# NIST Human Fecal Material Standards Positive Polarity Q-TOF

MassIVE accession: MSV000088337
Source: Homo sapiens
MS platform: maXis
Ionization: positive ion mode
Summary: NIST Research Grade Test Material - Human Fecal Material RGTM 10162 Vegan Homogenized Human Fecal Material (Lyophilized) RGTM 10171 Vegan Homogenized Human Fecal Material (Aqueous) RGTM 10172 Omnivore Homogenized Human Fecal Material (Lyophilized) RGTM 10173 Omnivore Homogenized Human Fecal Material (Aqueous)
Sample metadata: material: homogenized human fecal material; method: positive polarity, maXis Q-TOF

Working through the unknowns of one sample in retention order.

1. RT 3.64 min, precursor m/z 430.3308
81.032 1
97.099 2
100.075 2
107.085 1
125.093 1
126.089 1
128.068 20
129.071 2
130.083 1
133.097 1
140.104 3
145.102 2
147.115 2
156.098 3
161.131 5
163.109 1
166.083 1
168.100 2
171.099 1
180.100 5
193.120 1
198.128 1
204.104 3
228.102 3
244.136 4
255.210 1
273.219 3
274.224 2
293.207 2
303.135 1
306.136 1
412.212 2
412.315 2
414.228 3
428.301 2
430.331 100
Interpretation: Best ion formula, uncertain: C27H44NO3+.
Annotated peaks: 81.032: C5H5O+; 97.099: C7H13+; 100.075: C5H10NO+; 107.085: C8H11+; 125.093: C8H13O+; 126.089: C7H12NO+; 128.068: C6H10NO2+; 140.104: C8H14NO+; 147.115: C11H15+; 161.131: C12H17+; 163.109: C11H15O+; 166.083: C9H12NO2+; 168.100: C9H14NO2+; 171.099: C9H15O3+; 180.100: C10H14NO2+; 193.120: C12H17O2+; 228.102: C14H14NO2+; 255.210: C19H27+; 273.219: C19H29O+; 293.207: C18H29O3+; 412.315: C27H42NO2+ loss of H2O; 430.331: C27H44NO3+ (precursor)

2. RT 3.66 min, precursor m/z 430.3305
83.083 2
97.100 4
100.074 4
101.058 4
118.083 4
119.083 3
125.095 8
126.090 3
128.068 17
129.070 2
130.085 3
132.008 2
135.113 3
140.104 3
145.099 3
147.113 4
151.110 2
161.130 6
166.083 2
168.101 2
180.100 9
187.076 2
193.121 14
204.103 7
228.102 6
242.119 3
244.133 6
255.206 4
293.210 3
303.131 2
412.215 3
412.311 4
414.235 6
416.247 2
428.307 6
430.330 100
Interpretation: Best ion formula, uncertain: C27H44NO3+.
Annotated peaks: 83.083: C6H11+; 97.100: C7H13+; 100.074: C5H10NO+; 101.058: C5H9O2+; 119.083: C9H11+; 125.095: C8H13O+; 126.090: C7H12NO+; 128.068: C6H10NO2+; 130.085: C6H12NO2+; 140.104: C8H14NO+; 145.099: C11H13+; 151.110: C10H15O+; 161.130: C12H17+; 166.083: C9H12NO2+; 168.101: C9H14NO2+; 180.100: C10H14NO2+; 193.121: C12H17O2+; 244.133: C15H18NO2+; 255.206: C19H27+; 293.210: C18H29O3+; 430.330: C27H44NO3+ (precursor)

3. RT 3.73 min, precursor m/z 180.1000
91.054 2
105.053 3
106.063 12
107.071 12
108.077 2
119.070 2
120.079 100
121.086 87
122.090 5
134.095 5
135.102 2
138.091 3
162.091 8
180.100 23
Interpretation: C10H14NO2+; most likely C10H13NO2 as [M+H]+. No structure assigned. Likely class: Pyridines and derivatives.
Annotated peaks: 106.063: C7H8N+ loss of C3H6O2; 120.079: C8H10N+ loss of C2H4O2; 134.095: C9H12N+ loss of CH2O2; 162.091: C10H12NO+ loss of H2O; 180.100: C10H14NO2+ (precursor)

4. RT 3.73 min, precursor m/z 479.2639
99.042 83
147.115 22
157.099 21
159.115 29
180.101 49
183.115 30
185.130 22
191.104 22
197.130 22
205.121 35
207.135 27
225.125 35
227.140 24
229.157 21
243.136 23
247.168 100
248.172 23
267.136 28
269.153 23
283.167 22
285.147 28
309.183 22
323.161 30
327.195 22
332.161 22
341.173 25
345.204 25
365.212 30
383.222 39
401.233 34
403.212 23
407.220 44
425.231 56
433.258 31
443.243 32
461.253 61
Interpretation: C26H39O8+; most likely C26H38O8 as [M+H]+. No structure assigned.
Annotated peaks: 99.042: C5H7O2+; 147.115: C11H15+; 157.099: C12H13+; 159.115: C12H15+; 183.115: C14H15+; 185.130: C14H17+; 191.104: C12H15O2+; 197.130: C15H17+; 205.121: C13H17O2+; 207.135: C13H19O2+; 225.125: C16H17O+; 227.140: C16H19O+; 229.157: C16H21O+; 243.136: C16H19O2+; 247.168: C16H23O2+; 269.153: C18H21O2+; 283.167: C19H23O2+; 285.147: C18H21O3+; 345.204: C21H29O4+; 365.212: C17H33O8+; 407.220: C26H31O4+ loss of H8O4; 425.231: C26H33O5+ loss of 3 H2O; 433.258: C25H37O6+ loss of CH2O2; 461.253: C26H37O7+ loss of H2O
Candidates for C26H38O8 [M+H]+, with the chance of each: 19% C=C1CC2C(C)(CCC(=O)O)C(C(C)(C)O)CCC2(C)C2C(=O)OC(C)(C(=O)OC)C(=O)C12C; 4% C=C1CC2C(C)(CCC(=O)O)C(C(C)(C)O)CCC2(C)C2(C(=O)OC)C(=O)C(C)(O)C(=O)C12C; 77% not listed

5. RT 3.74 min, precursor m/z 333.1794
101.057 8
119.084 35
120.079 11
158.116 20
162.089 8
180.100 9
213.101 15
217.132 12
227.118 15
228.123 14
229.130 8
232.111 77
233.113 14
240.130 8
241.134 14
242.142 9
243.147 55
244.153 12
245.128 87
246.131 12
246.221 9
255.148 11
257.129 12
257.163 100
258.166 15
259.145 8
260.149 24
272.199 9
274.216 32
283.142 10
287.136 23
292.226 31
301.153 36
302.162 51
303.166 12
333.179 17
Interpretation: C18H25N2O4+; most likely C18H24N2O4 as [M+H]+. No structure assigned. A better scan would help confirm this.
Annotated peaks: 101.057: C5H9O2+; 119.084: C9H11+; 120.079: C8H10N+; 158.116: C8H16NO2+; 162.089: C10H12NO+; 180.100: C10H14NO2+; 213.101: C13H13N2O+; 217.132: C13H17N2O+; 227.118: C14H15N2O+; 229.130: C14H17N2O+; 232.111: C17H14N+; 243.147: C15H19N2O+ loss of C3H6O3; 245.128: C14H17N2O2+ loss of C4H8O2; 255.148: C16H19N2O+ loss of C2H6O3; 257.163: C16H21N2O+ loss of C2H4O3; 283.142: C17H19N2O2+ loss of CH6O2; 287.136: C16H19N2O3+ loss of C2H6O; 301.153: C17H21N2O3+ loss of CH4O; 333.179: C18H25N2O4+ (precursor)

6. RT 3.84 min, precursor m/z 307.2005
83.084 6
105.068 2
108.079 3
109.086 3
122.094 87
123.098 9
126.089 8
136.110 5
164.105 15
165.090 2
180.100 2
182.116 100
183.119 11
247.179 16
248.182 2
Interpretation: Best ion formula, uncertain: C17H27N2O3+.
Annotated peaks: 83.084: C6H11+; 122.094: C8H12N+; 126.089: C7H12NO+; 136.110: C9H14N+; 164.105: C10H14NO+; 182.116: C10H16NO2+; 247.179: C15H23N2O+ loss of C2H4O2

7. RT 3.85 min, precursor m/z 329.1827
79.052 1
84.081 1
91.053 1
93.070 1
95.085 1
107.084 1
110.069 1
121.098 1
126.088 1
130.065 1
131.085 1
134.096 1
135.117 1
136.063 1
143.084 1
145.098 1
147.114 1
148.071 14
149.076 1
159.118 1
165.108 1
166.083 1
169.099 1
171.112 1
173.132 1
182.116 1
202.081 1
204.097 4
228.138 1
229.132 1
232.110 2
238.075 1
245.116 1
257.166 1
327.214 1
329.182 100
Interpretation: Best ion formula, uncertain: C17H26N2NaO3+. A better scan would help confirm this.
Annotated peaks: 84.081: C5H10N+; 91.053: C7H7+; 93.070: C7H9+; 95.085: C7H11+; 107.084: C8H11+; 126.088: C5H13NNaO+; 130.065: C9H8N+; 131.085: C10H11+; 134.096: C9H12N+; 135.117: C10H15+; 143.084: C11H11+; 148.071: C7H11NNaO+; 169.099: C13H13+; 173.132: C13H17+; 182.116: C10H16NO2+; 202.081: C10H13NNaO2+; 204.097: C10H15NNaO2+; 228.138: C15H18NO+; 229.132: C14H17N2O+; 245.116: C15H17O3+ loss of C2H9N2Na; 329.182: C17H26N2NaO3+ (precursor)

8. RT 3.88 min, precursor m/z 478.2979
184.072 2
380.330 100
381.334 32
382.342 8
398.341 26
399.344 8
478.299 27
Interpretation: Best ion formula, uncertain: C27H44NO4S+. Likely class: Steroids and steroid derivatives.
Annotated peaks: 380.330: C27H42N+ loss of H2O4S; 382.342: C27H44N+ loss of O4S; 398.341: C27H44NO+ loss of SO3; 478.299: C27H44NO4S+ (precursor)

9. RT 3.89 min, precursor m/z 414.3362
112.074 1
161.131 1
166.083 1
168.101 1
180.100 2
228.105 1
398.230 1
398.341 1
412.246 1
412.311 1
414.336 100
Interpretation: Best ion formula, uncertain: C27H44NO2+.

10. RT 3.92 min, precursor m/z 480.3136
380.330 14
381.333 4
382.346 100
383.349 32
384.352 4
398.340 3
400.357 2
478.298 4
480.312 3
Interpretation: Tentative formulas, best first: C27H46NO4S+ (86% of fragment height). If right, neutral C27H45NO4S, [M+H]+.

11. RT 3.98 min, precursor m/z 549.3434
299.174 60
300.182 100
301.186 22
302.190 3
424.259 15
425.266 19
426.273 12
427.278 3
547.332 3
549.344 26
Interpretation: C32H45N4O4+; most likely C32H44N4O4 as [M+H]+. No structure assigned. Likely class: Tetrapyrroles and derivatives. A better scan would help confirm this.
Annotated peaks: 425.266: C27H37O4+; 549.344: C32H45N4O4+ (precursor)

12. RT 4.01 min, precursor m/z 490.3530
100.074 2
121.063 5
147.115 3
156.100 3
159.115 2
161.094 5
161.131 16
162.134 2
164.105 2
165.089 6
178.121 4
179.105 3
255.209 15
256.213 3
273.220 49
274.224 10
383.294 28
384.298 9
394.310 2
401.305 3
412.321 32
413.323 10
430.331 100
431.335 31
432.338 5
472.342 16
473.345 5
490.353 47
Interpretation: The ion is C29H48NO5+.

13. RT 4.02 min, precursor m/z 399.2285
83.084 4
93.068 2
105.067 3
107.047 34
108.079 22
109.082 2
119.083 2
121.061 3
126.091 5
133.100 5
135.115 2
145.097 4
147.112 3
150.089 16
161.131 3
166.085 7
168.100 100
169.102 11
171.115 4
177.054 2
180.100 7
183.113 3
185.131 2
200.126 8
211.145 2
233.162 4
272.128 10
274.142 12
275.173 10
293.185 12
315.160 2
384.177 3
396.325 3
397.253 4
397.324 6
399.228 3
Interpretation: C23H31N2O4+; most likely C23H30N2O4 as [M+H]+. No structure assigned.
Annotated peaks: 107.047: C7H7O+; 108.079: C7H10N+; 126.091: C7H12NO+; 133.100: C10H13+; 150.089: C9H12NO+; 166.085: C9H12NO2+; 168.100: C9H14NO2+; 180.100: C10H14NO2+; 200.126: C10H18NO3+; 233.162: C14H21N2O+; 272.128: C16H18NO3+; 274.142: C16H20NO3+; 275.173: C16H23N2O2+; 399.228: C23H31N2O4+ (precursor)

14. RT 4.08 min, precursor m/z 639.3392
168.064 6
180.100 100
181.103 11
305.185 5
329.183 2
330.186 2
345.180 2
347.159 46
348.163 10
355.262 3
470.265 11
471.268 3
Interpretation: C34H47N4O8+; most likely C34H46N4O8 as [M+H]+. No structure assigned. Likely class: Tetrapyrroles and derivatives.
Annotated peaks: 168.064: C8H10NO3+; 180.100: C10H14NO2+; 470.265: C31H36NO3+

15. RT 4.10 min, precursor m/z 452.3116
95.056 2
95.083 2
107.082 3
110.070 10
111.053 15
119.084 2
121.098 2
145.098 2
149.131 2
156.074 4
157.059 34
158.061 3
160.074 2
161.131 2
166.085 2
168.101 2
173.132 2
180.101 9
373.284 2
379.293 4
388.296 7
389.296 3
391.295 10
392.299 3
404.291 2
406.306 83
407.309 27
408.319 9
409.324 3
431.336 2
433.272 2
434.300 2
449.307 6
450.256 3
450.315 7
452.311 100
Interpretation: C24H42N3O5+; most likely C24H41N3O5 as [M+H]+. No structure assigned. A better scan would help confirm this.
Annotated peaks: 110.070: C5H8N3+; 111.053: C5H7N2O+; 156.074: C6H10N3O2+; 157.059: C6H9N2O3+; 180.101: C10H14NO2+; 379.293: C22H39N2O3+ loss of C2H3NO2; 391.295: C23H39N2O3+ loss of CH3NO2; 406.306: C23H40N3O3+ loss of CH2O2; 408.319: C23H42N3O3+ loss of CO2; 452.311: C24H42N3O5+ (precursor)
Candidates for C24H41N3O5 [M+H]+, with the chance of each: 13% O=C(O)CCCCCCCCCCCCCCCCC(=O)NC(Cc1cnc[nH]1)C(=O)O (in silico); 87% not listed

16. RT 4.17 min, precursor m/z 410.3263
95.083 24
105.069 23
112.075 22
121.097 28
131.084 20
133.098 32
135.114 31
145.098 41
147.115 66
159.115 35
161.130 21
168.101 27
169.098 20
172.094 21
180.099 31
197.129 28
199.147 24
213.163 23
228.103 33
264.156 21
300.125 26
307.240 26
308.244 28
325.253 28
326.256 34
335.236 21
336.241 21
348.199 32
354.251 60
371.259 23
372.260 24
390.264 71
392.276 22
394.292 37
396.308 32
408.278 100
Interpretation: Best ion formula, uncertain: C24H44NO4+.
Annotated peaks: 95.083: C7H11+; 105.069: C8H9+; 131.084: C10H11+; 135.114: C10H15+; 145.098: C11H13+; 147.115: C11H15+; 159.115: C12H15+; 161.130: C12H17+; 168.101: C9H14NO2+; 169.098: C13H13+; 172.094: C8H14NO3+; 180.099: C10H14NO2+; 197.129: C15H17+; 199.147: C15H19+; 213.163: C16H21+; 307.240: C23H31+; 394.292: C23H40NO4+ loss of CH4; 396.308: C23H42NO4+ loss of CH2
